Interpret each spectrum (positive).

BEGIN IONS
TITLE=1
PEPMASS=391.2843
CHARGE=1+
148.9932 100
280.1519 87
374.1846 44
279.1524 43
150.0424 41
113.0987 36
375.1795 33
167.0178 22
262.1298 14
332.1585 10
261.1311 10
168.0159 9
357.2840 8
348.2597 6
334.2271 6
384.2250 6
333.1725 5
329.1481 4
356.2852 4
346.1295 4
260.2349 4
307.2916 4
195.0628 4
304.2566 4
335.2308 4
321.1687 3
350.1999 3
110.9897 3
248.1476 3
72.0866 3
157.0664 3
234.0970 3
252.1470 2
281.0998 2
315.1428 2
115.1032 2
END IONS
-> Best ion formula, uncertain: C24H39O4+. A better scan would help confirm this. Much of the strong signal is not assigned to this ion. Elutes at 1800 s.

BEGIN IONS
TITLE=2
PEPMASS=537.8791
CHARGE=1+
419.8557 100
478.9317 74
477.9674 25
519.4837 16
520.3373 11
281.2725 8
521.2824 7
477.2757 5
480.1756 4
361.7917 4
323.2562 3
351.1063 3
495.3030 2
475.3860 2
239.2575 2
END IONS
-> Reads as inorganic or metal-containing ion. A better scan would help confirm this. Elutes at 1808 s.

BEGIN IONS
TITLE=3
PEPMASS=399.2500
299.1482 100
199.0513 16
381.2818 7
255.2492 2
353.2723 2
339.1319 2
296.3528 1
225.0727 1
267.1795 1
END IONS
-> Composition C18H40O7P+; not identified further. A better scan would help confirm this. Much of the strong signal is not assigned to this ion. Elutes at 1794 s.

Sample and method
Instrument: LTQ Velos ETD
Method: LC-MS/MS lipidomics positive mode
Run type: pooled QC
Data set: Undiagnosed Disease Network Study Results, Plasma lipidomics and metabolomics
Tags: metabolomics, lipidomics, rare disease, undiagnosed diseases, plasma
